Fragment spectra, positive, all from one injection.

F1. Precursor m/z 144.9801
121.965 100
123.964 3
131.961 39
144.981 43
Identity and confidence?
Likely inorganic or metal-containing ion. (p = 0.80). RT 10.5 min.

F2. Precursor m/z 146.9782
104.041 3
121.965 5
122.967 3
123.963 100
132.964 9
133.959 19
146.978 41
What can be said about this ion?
Likely inorganic or metal-containing ion. (p = 0.80). RT 10.3 min.

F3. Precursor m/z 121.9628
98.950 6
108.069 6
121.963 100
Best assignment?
Likely inorganic or metal-containing ion. A better scan would help confirm this. (p = 0.73). RT 10.5 min.

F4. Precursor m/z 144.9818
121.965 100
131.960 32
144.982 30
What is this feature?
Composition C2H7ClO3P+; not identified further. A better scan would help confirm this. Much of the strong signal is not assigned to this ion. RT 10.4 min.

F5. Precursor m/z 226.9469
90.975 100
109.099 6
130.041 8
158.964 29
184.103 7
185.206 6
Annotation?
Likely inorganic or metal-containing ion. A better scan would help confirm this. (p = 0.78). RT 10.4 min.

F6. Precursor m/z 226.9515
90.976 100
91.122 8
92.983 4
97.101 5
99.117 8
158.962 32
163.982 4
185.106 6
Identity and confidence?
Likely salt cluster ion: C3HO4F3Na3+. (p = 0.97). RT 10.5 min.

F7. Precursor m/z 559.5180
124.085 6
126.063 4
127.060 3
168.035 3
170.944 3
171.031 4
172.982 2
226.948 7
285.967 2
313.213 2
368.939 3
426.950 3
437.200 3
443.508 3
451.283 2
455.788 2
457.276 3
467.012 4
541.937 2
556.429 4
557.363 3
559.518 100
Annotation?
Ion formula probably C34H68N2NaO2+. Another ion of the same compound would help confirm this. RT 10.4 min.

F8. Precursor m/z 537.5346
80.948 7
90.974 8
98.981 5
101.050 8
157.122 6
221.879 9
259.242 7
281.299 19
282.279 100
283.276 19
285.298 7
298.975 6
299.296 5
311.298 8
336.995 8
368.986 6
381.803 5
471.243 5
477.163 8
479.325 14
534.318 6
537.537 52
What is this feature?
Tentatively N-[2-(hexadecanoylamino)ethyl]hexadecanamide, CCCCCCCCCCCCCCCC(=O)NCCNC(=O)CCCCCCCCCCCCCCC or a related isomer (C34H68N2O2, [M+H]+). Class: Fatty Acyls. A better scan would help confirm this. (p = 0.53). RT 10.5 min.
Peak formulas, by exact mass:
- m/z 157.122 C9H17O2+
- m/z 259.242 C19H31+
- m/z 282.279 C18H36NO+
- m/z 537.537 precursor
Candidates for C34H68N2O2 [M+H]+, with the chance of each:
- N-[2-(hexadecanoylamino)ethyl]hexadecanamide, CCCCCCCCCCCCCCCC(=O)NCCNC(=O)CCCCCCCCCCCCCCC (53%)
- none of these (47%)

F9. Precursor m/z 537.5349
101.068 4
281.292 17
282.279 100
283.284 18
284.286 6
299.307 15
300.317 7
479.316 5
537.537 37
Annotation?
Tentatively N-[2-(hexadecanoylamino)ethyl]hexadecanamide, CCCCCCCCCCCCCCCC(=O)NCCNC(=O)CCCCCCCCCCCCCCC or a related isomer (C34H68N2O2, [M+H]+). Class: Fatty Acyls. (p = 0.65). RT 10.5 min.
Peak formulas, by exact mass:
- m/z 281.292 C18H37N2+
- m/z 282.279 C18H36NO+
- m/z 537.537 precursor
Candidates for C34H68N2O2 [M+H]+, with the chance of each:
- N-[2-(hexadecanoylamino)ethyl]hexadecanamide, CCCCCCCCCCCCCCCC(=O)NCCNC(=O)CCCCCCCCCCCCCCC (65%)
- none of these (35%)

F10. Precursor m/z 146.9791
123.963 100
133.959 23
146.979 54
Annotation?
Likely inorganic or metal-containing ion. (p = 0.80). RT 10.4 min.

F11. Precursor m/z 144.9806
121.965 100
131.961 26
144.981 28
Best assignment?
Ion formula probably C2H7ClO3P+. A better scan would help confirm this. Much of the strong signal is not assigned to this ion. RT 10.5 min.

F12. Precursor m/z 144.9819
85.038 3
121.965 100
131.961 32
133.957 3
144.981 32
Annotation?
Ion formula probably C2H7ClO3P+. A better scan would help confirm this. Much of the strong signal is not assigned to this ion. RT 10.3 min.

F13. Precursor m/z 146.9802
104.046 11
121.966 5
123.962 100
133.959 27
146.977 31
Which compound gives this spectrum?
Likely inorganic or metal-containing ion. (p = 0.80). RT 10.4 min.

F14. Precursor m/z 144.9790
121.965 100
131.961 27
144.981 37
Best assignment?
Likely inorganic or metal-containing ion. A better scan would help confirm this. (p = 0.77). RT 10.4 min.

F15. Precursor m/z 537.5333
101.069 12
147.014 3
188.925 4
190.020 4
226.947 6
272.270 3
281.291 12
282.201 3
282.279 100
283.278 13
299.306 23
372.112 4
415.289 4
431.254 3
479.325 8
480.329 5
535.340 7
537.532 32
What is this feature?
Tentatively N-[2-(hexadecanoylamino)ethyl]hexadecanamide, CCCCCCCCCCCCCCCC(=O)NCCNC(=O)CCCCCCCCCCCCCCC or a related isomer (C34H68N2O2, [M+H]+). Class: Fatty Acyls. (p = 0.67). RT 10.5 min.
Peak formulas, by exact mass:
- m/z 101.069 C4H9N2O+
- m/z 281.291 C18H37N2+
- m/z 282.279 C18H36NO+
- m/z 299.306 C18H39N2O+
- m/z 537.532 precursor
Candidates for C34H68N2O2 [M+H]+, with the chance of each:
- N-[2-(hexadecanoylamino)ethyl]hexadecanamide, CCCCCCCCCCCCCCCC(=O)NCCNC(=O)CCCCCCCCCCCCCCC (67%)
- none of these (33%)

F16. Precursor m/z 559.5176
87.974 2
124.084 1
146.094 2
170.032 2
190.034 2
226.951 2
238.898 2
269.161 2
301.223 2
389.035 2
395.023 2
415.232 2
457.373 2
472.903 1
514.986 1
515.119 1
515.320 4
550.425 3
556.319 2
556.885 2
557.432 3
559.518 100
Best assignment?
Ion formula probably C34H68N2NaO2+. Another ion of the same compound would help confirm this. RT 10.5 min.

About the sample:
Organism or sample type: Homo sapiens
Acquired on: maXis
Study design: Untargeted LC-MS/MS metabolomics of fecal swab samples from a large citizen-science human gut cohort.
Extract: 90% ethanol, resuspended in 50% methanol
Clinical group: unhealthy (not otherwise specified)
Material: feces
Data set: AmericanGut3K dataset
